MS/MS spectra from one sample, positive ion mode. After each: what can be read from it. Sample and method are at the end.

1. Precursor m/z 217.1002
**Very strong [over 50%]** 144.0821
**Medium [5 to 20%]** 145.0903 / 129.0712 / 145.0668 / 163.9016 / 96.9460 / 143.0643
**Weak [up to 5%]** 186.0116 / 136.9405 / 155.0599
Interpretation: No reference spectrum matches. Formula: undetermined. Small ions: 144.0821 C10H10N+, 129.0712 C10H9+. Observed at 1.5 min.

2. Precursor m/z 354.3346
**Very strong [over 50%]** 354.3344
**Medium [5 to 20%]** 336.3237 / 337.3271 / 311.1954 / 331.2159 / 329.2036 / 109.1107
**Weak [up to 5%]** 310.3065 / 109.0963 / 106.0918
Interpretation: Ion formula probably C22H44NO2+. A better scan would help confirm this. Observed at 6.0 min.

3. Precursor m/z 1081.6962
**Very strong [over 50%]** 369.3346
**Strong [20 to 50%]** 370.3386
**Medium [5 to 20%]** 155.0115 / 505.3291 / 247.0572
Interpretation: A weak lead: LPG 20:0, C26H53O9P, [2M+H]+. This ion alone may not settle the call. Estimated probability 0.52. Observed at 7.5 min.

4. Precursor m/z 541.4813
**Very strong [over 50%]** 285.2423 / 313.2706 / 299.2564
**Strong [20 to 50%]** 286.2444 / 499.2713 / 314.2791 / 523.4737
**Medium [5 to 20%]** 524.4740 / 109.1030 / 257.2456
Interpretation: Fragment formulas: 523.4737 C33H63O4+, 299.2564 C18H35O3+, 285.2423 C17H33O3+. C33H65O5+; most likely C33H64O5 as [M+H]+. No structure assigned. Observed at 8.9 min.

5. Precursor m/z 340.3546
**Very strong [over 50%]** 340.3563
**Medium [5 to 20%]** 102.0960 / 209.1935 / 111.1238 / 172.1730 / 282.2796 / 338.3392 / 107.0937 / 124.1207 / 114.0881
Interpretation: Ion formula probably C22H46NO+. A better scan would help confirm this. Observed at 9.0 min.

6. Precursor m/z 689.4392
**Very strong [over 50%]** 195.0029
**Strong [20 to 50%]** 537.4869
**Medium [5 to 20%]** 495.4340 / 538.4873 / 109.1066 / 496.4429 / 239.2377 / 551.4972 / 387.1901 / 156.0467
Interpretation: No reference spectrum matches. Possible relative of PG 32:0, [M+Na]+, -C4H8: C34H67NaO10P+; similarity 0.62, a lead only. Formula: undetermined. Observed at 9.3 min.

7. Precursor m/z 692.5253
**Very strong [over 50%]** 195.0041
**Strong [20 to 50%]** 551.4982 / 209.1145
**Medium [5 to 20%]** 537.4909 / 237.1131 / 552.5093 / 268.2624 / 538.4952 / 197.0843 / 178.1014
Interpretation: Fragments: 537.4909 C34H65O4+, 195.0041 C5H8O6P+. Ion formula probably C37H75NO8P+. Estimated probability 0.55. Observed at 10.0 min.

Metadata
Organism: Bacillus subtilis
MS platform: maXis
Strain: EA-CB0015
Genotype: morphotype T
Study: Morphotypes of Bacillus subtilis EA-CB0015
Tags: Bacillus subtilis, Morphotype B. subtilis
